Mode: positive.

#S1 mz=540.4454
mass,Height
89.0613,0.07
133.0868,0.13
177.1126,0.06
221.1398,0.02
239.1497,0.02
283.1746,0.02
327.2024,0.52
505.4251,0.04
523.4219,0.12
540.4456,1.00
C28H62NO8+; most likely C28H58O8 as [M+NH4]+. No structure assigned. Confidence 0.87. Elutes at 2.5 min.
Ranked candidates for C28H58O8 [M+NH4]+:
0.26 CCCCCCCCCCCCCCOCCOCCOCCOCCOCCOCCOCCO
0.06 CCCCCCCCCCCCC(C)OCCOCCOCCOCCOCCOCCOCCO (in silico)
0.68 none of these
Assigned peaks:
540.4456 precursor
523.4219 C28H59O8+ loss of NH3
327.2024 C14H31O8+

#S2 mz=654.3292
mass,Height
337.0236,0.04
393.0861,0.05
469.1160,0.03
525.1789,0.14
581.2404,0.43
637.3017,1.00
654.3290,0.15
Ion formula probably C33H54NO8P2+. Elutes at 2.6 min.

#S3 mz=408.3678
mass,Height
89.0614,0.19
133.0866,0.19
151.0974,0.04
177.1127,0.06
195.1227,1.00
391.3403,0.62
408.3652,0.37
Tentatively 2-[2-[2-(2-tetradecoxyethoxy)ethoxy]ethoxy]ethanol, CCCCCCCCCCCCCCOCCOCCOCCOCCO or a related isomer (C22H46O5, [M+NH4]+). Class: Organooxygen compounds. Confidence 0.51. Elutes at 2.7 min.
Ranked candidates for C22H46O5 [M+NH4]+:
0.51 2-[2-[2-(2-tetradecoxyethoxy)ethoxy]ethoxy]ethanol, CCCCCCCCCCCCCCOCCOCCOCCOCCO
0.49 none of these
Assigned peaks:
408.3652 precursor
391.3403 C22H47O5+ loss of NH3
195.1227 C8H19O5+

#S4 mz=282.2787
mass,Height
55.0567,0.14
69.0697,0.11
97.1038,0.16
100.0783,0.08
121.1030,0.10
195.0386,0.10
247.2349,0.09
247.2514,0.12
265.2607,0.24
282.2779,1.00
Ion formula probably C18H36NO+. Elutes at 2.8 min.

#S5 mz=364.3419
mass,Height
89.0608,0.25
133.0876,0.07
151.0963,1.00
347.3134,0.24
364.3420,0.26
Likely 2-[2-(2-tetradecoxyethoxy)ethoxy]ethanol, CCCCCCCCCCCCCCOCCOCCOCCO or a close isomer (C20H42O4, [M+NH4]+). Confidence 0.72. Elutes at 2.8 min.
Ranked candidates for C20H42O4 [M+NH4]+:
0.72 2-[2-(2-tetradecoxyethoxy)ethoxy]ethanol, CCCCCCCCCCCCCCOCCOCCOCCO
0.28 none of these
Assigned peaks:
364.3420 precursor
151.0963 C6H15O4+

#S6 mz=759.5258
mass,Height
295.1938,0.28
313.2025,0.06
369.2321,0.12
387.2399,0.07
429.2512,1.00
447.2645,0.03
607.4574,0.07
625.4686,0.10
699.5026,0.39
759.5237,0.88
Candidate ion formulas, none certain: C40H76N2O9P+, score 0.09. Elutes at 2.8 min.

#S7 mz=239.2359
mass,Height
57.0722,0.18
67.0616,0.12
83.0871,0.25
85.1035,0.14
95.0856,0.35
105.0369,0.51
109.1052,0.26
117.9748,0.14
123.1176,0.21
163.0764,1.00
By mass alone: 123.1176 C9H15+, 95.0856 C7H11+. Elutes at 2.8 min.

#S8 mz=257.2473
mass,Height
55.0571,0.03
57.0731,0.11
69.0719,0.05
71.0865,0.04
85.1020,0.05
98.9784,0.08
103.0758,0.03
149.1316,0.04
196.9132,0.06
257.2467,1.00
Ion formula probably C16H33O2+. Elutes at 2.8 min.

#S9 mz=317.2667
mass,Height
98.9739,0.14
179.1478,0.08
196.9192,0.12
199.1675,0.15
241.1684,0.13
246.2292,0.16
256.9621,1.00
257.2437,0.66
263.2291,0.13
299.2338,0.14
Ion formula probably C18H37O4+. This scan alone may not settle the call. Some main peaks are unassigned, so the spectrum may be mixed. Elutes at 2.9 min.

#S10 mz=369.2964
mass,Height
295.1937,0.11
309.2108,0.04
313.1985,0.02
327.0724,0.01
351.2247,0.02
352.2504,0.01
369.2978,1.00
Composition C20H42NaO4+; not identified further. This ion alone may not settle the call. Elutes at 2.9 min.

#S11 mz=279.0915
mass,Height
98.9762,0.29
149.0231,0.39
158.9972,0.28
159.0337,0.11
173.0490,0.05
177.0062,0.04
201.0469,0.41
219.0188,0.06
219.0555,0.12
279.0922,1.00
[M+H]+ of C18H15OP: Triphenylphosphine oxide, O=P(c1ccccc1)(c1ccccc1)c1ccccc1, or an isomer much like it. Elutes at 3.0 min.

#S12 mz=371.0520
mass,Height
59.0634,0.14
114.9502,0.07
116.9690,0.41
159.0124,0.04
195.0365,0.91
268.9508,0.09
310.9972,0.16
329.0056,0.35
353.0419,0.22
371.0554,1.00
Reads as metal adduct ion. This scan alone may not settle the call. Confidence 0.76. Elutes at 3.0 min.

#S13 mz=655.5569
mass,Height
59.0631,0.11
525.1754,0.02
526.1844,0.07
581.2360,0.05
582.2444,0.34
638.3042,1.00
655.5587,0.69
Ion formula probably C38H75N2O6+. This ion alone may not settle the call. Some main peaks are unassigned, so the spectrum may be mixed. Elutes at 3.0 min.

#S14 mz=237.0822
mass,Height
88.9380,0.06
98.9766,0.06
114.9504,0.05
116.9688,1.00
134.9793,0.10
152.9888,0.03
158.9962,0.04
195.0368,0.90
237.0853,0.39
Likely calcium adduct ion: CaC8H21O3S+. Confidence 0.93. Elutes at 3.0 min.

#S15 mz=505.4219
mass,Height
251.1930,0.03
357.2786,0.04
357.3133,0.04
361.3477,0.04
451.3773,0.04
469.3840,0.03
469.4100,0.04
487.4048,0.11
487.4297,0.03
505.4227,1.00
Unknown. Elutes at 3.0 min.

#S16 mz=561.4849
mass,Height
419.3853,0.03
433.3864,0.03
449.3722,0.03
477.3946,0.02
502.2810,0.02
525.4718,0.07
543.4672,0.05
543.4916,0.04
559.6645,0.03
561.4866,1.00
Ion formula probably C36H65O4+. This ion alone may not settle the call. Elutes at 3.0 min.

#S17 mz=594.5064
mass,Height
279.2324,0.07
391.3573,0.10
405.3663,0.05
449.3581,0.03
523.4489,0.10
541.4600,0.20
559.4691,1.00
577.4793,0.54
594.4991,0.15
C36H68NO5+; most likely C36H64O5 as [M+NH4]+. No structure assigned. Elutes at 3.0 min.

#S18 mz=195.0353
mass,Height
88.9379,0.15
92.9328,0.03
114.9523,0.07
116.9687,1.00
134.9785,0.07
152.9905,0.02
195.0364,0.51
Reads as inorganic or metal-containing ion. Confidence 0.80. Elutes at 3.1 min.

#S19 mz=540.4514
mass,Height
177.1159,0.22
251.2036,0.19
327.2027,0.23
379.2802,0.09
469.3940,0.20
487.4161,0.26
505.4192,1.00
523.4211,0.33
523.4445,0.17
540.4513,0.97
Precursor loses H2O + NH3 to 505.4192. Elutes at 3.1 min.

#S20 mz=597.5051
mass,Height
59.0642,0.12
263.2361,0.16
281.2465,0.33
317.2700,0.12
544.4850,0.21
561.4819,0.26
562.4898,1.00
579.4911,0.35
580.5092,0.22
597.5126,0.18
Ion formula probably C36H69O6+. Elutes at 3.1 min.

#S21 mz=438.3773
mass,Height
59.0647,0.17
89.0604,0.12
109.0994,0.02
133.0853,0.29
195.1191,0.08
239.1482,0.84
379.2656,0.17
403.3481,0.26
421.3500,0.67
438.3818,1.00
Composition C23H52NO6+; not identified further. This scan alone may not settle the call. Elutes at 3.2 min.

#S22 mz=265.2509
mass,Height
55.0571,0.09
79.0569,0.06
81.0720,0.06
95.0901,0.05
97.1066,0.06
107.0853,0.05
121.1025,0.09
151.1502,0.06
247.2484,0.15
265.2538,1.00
Composition C18H33O+; not identified further. May be an in-source fragment. Elutes at 3.2 min.

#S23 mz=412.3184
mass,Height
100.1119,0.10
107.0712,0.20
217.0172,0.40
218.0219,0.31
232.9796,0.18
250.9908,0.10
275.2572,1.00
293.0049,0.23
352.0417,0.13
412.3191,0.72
By mass alone: 107.0712 C4H11O3+, 100.1119 C6H14N+. Elutes at 3.2 min.

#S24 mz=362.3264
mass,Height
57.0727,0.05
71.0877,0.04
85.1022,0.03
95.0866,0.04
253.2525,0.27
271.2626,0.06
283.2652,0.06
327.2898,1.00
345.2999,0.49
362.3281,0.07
Probably MG 17:0, C20H40O4, as [M+NH4]+. Confidence 0.83. Elutes at 3.2 min.
Assigned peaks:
362.3281 precursor
345.2999 C20H41O4+ loss of NH3
327.2898 C20H39O3+ loss of H2O + NH3
283.2652 C18H35O2+ loss of C2H9NO2
271.2626 C17H35O2+ loss of C3H9NO2
253.2525 C17H33O+
95.0866 C7H11+

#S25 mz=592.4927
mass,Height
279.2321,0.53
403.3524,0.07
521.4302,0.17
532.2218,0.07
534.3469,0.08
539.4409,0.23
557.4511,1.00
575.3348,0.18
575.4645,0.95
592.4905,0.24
Candidate ion formulas, none certain: C34H67NNaO5+, score 0.13. Elutes at 3.3 min.

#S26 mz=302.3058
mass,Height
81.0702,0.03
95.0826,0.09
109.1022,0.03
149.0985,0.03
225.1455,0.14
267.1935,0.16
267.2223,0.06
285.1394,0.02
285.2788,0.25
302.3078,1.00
Composition C18H40NO2+; not identified further. This scan alone may not settle the call. Elutes at 3.3 min.

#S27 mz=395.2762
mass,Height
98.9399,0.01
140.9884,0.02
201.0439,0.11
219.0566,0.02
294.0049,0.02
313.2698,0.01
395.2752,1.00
Ion formula probably C21H40NaO5+. This ion alone may not settle the call. Elutes at 3.3 min.

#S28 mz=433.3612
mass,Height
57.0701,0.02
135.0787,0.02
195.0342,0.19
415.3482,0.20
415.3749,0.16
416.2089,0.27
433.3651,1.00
Ion formula probably C26H50NaO3+. This ion alone may not settle the call. Elutes at 3.3 min.

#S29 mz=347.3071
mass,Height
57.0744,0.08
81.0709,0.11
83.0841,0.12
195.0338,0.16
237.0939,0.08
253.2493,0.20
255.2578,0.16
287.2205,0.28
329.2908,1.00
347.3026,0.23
By mass alone: 81.0709 C6H9+. Elutes at 3.3 min.

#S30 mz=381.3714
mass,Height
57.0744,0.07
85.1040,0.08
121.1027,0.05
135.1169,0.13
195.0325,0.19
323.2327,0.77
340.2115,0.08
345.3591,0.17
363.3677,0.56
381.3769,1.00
Ion formula probably C25H49O2+. This scan alone may not settle the call. Elutes at 3.3 min.

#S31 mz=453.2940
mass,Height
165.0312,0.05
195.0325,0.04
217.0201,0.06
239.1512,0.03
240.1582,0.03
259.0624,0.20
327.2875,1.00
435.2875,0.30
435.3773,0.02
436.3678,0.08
Ion formula probably C22H46O7P+. This scan alone may not settle the call. Elutes at 3.3 min.

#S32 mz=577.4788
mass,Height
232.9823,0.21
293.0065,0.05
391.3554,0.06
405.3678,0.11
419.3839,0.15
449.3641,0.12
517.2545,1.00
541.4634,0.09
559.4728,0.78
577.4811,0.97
Ion formula probably C36H65O5+. This scan alone may not settle the call. Elutes at 3.3 min.

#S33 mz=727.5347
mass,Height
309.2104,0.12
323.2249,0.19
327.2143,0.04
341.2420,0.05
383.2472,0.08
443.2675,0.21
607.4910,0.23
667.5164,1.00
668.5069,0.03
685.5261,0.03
Precursor loses C2H4O2 to 667.5164. Candidate ion formulas, none certain: C40H76N2O7P+, score 0.16. Elutes at 3.3 min.

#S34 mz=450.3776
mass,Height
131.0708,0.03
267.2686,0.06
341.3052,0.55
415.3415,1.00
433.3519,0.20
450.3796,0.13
Tentatively 3-(2,3-Dihydroxypropoxy)-2-hydroxypropyl stearate, CCCCCCCCCCCCCCCCCC(=O)OCC(O)COCC(O)CO or a related isomer (C24H48O6, [M+NH4]+). Class: Glycerolipids. Confidence 0.65. Elutes at 3.4 min.
Ranked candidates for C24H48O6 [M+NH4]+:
0.65 3-(2,3-Dihydroxypropoxy)-2-hydroxypropyl stearate, CCCCCCCCCCCCCCCCCC(=O)OCC(O)COCC(O)CO
0.09 CC(C)CCCCCCCCCCCCCCC(=O)OCC(O)COCC(O)CO
0.04 CCCCCCCCCCCCCCCCCC(=O)OC(CO)COCC(O)CO
0.04 [2-(2,3-dihydroxypropoxy)-3-hydroxypropyl] octadecanoate, CCCCCCCCCCCCCCCCCC(=O)OCC(CO)OCC(O)CO
0.18 none of these
Assigned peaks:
450.3796 precursor
433.3519 C24H49O6+ loss of NH3
415.3415 C24H47O5+ loss of H2O + NH3
341.3052 C21H41O3+

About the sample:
Organism: Homo sapiens
Clinical group: bipolar disorder (type I)
Method: positive mode QTOF
Material: fasted plasma
Study: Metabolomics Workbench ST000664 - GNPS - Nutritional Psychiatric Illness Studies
